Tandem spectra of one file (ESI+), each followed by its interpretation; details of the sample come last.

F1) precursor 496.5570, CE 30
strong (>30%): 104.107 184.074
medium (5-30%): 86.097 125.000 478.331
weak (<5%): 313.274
Small ions: 104.107 C5H14NO+, 86.097 C5H12N+. Possible markers: 104.107 (choline). The spectrum may be mixed. Elutes at 88 s.

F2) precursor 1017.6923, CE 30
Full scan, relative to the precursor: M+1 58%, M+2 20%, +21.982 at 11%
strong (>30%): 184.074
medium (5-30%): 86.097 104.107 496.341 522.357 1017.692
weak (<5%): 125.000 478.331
Small ions: 104.107 C5H14NO+, 86.097 C5H12N+. Possible markers: 104.107 (choline). Elutes at 88 s.

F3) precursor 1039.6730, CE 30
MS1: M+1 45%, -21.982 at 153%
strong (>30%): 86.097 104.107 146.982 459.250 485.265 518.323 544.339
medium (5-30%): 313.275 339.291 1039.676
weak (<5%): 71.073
Small ions: 104.107 C5H14NO+, 86.097 C5H12N+. Possible markers: 104.107 (choline), 86.097 (leucine or isoleucine immonium). Elutes at 90 s.

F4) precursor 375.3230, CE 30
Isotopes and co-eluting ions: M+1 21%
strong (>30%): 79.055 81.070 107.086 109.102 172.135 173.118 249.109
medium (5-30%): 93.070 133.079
Small ions: 173.118 C9H17O3+, 109.102 C8H13+, 107.086 C8H11+, 81.070 C6H9+, 79.055 C6H7+. Elutes at 93 s.

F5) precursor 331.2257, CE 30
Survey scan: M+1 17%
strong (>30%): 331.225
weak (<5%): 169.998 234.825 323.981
Ion formula C19H32NaO3+; adduct and structure open. Another ion of the same compound would help confirm this. Elutes at 94 s.

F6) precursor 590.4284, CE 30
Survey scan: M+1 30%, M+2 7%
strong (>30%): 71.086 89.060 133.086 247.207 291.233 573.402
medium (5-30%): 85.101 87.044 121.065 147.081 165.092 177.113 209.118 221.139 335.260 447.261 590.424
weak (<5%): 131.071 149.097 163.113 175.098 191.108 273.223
Peaks explained: 573.402 C31H57O9+, 291.233 C19H31O2+. Tentatively CCCCCCCCCc1ccc(OCCOCCOCCOCCOCCOCCOCCOCCO)cc1 or a related isomer (C31H56O9, [M+NH4]+). Class: Phenol ethers. Confidence 0.52. Elutes at 97 s.
Structure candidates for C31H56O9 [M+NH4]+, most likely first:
CCCCCCCCCc1ccc(OCCOCCOCCOCCOCCOCCOCCOCCO)cc1 (30%)
CCCCCCC(C)(C)c1ccc(OCCOCCOCCOCCOCCOCCOCCOCCO)cc1 (20%)
not listed (50%)

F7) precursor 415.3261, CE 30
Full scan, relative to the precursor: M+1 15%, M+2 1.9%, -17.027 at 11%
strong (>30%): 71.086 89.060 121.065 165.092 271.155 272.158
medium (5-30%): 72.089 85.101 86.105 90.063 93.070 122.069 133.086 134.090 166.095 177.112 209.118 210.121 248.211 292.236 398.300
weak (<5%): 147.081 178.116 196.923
Ion C23H44NO5+, likely [M+NH4]+ of C23H40O5; structure open. The selected precursor is its M+1 isotope peak. Confidence 0.93. Elutes at 98 s.

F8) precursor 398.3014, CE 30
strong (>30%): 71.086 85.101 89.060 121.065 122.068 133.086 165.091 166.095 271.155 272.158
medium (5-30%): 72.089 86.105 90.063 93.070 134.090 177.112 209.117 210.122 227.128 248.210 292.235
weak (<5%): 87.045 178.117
Small ions: 133.086 C6H13O3+, 121.065 C8H9O+, 89.060 C4H9O2+, 85.101 C6H13+, 71.086 C5H11+. Possible markers: 133.086 (polyethylene glycol unit), 89.060 (polyethylene glycol unit). The spectrum may be mixed. Elutes at 98 s.

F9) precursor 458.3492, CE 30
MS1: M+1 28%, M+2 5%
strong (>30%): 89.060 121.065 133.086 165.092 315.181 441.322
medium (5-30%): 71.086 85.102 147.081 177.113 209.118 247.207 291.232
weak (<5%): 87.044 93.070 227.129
Peaks explained: 315.181 C16H27O6+, 121.065 C8H9O+. Tentatively CCCCCCCCCc1ccc(OCCOCCOCCOCCOCCO)cc1 or a related isomer (C25H44O6, [M+NH4]+). Confidence 0.51. Elutes at 99 s.
Structure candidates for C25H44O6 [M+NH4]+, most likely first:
CCCCCCC(C)(C)c1ccc(OCCOCCOCCOCCOCCO)cc1 (28%)
CCCCCCCCCc1ccc(OCCOCCOCCOCCOCCO)cc1 (14%)
not listed (58%)

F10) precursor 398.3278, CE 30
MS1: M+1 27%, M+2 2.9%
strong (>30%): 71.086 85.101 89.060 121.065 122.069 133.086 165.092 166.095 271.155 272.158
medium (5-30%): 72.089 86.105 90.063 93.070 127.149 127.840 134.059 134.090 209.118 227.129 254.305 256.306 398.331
Main product ions: 165.092 C10H13O2+, 121.065 C8H9O+, 71.086 C5H11+. Ion C23H44NO4+, likely [M+NH4]+ of C23H40O4; structure open. Confidence 0.88. Elutes at 99 s.

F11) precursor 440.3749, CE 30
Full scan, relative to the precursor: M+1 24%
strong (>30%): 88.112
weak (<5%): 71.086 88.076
Fragments: 88.112 C5H14N+, 71.086 C5H11+. Tentative composition C26H50NO4+. Confidence 0.68. Elutes at 99 s.

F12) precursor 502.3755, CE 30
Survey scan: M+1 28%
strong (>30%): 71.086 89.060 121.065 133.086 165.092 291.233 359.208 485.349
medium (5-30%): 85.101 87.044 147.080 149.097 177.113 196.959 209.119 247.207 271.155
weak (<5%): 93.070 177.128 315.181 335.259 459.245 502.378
Fragment formulas: 359.208 C18H31O7+, 121.065 C8H9O+. Tentatively CCCCCCCCCc1ccc(OCCOCCOCCOCCOCCOCCO)cc1 or a related isomer (C27H48O7, [M+NH4]+). Confidence 0.51. Elutes at 99 s.
Structure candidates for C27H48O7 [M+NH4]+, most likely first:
CCCCCCC(C)(C)c1ccc(OCCOCCOCCOCCOCCOCCO)cc1 (21%)
CCCCCCCCCc1ccc(OCCOCCOCCOCCOCCOCCO)cc1 (14%)
not listed (65%)

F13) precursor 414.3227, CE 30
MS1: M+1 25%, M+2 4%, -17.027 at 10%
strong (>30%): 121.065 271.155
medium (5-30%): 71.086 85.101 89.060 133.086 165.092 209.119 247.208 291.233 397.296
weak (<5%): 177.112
Fragment formulas: 271.155 C14H23O5+, 165.092 C10H13O2+, 121.065 C8H9O+. Ion C23H44NO5+, likely [M+NH4]+ of C23H40O5; structure open. Confidence 0.99. Elutes at 101 s.
Structure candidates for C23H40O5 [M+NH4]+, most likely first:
CCCCCCC(C)(C)c1ccc(OCCOCCOCCOCCO)cc1 (30%)
not listed (70%)

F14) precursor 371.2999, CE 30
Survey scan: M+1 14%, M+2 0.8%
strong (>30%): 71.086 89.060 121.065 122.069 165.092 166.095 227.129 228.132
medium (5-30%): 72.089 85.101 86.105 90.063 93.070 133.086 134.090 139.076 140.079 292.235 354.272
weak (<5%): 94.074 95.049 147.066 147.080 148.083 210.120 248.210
Ion C21H40NO4+, likely [M+NH4]+ of C21H36O4; structure open. The selected precursor is its M+1 isotope peak. Confidence 0.92. Elutes at 104 s.

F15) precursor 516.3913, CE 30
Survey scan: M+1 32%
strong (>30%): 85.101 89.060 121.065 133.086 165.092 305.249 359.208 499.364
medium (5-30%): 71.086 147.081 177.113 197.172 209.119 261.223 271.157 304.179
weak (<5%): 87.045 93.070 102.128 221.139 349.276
Fragment formulas: 499.364 C28H51O7+, 359.208 C18H31O7+, 121.065 C8H9O+. Tentatively CCCCCCCCCCc1ccc(OCCOCCOCCOCCOCCOCCO)cc1 or a related isomer (C28H50O7, [M+NH4]+). Confidence 0.52. Elutes at 111 s.
Structure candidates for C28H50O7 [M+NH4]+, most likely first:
CCCCCCCCCCc1ccc(OCCOCCOCCOCCOCCOCCO)cc1 (30%)
CCCCCCCC(C)(C)c1ccc(OCCOCCOCCOCCOCCOCCO)cc1 (in silico) (3%)
not listed (67%)

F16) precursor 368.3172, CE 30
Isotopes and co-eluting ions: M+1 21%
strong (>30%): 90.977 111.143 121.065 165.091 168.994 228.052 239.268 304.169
Tentative composition C22H42NO3+. A better scan would help confirm this. Some main peaks are unassigned, so the spectrum may be mixed. Elutes at 113 s.

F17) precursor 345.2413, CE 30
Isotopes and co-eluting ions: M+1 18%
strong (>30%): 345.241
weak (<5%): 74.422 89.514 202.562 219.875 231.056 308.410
Ion formula C20H34NaO3+; adduct and structure open. Another ion of the same compound would help confirm this. Elutes at 113 s.

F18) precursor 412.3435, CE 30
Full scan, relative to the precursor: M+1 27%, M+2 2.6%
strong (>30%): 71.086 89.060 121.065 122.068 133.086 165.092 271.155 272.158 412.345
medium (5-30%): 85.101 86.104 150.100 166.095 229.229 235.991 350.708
Fragments: 165.092 C10H13O2+, 121.065 C8H9O+, 85.101 C6H13+, 71.086 C5H11+. Ion C24H46NO4+, likely [M+NH4]+ of C24H42O4; structure open. Confidence 0.83. Elutes at 113 s.
Structure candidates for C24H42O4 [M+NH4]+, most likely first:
2-[2-(2-dodecoxyethoxy)ethoxy]ethoxybenzene, CCCCCCCCCCCCOCCOCCOCCOc1ccccc1 (48%)
2-[2-[2-(4-dodecylphenoxy)ethoxy]ethoxy]ethanol, CCCCCCCCCCCCc1ccc(OCCOCCOCCO)cc1 (18%)
not listed (34%)

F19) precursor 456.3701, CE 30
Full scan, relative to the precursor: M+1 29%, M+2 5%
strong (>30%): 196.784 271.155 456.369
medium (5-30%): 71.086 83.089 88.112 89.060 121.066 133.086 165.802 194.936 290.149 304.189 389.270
Ion formula C26H50NO5+; adduct and structure open. A better scan would help confirm this. Some main peaks are unassigned, so the spectrum may be mixed. Elutes at 114 s.

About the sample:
Species: Homo sapiens
Acquired on: Thermo Q Exactive Plus Orbitrap
Study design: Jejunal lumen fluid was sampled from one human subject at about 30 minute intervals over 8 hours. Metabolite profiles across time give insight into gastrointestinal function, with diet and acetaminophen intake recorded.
Sample metadata: time: time point 4; material: jejunum lumen supernatant; method: CSH, positive mode; factor: Time point 4
Study: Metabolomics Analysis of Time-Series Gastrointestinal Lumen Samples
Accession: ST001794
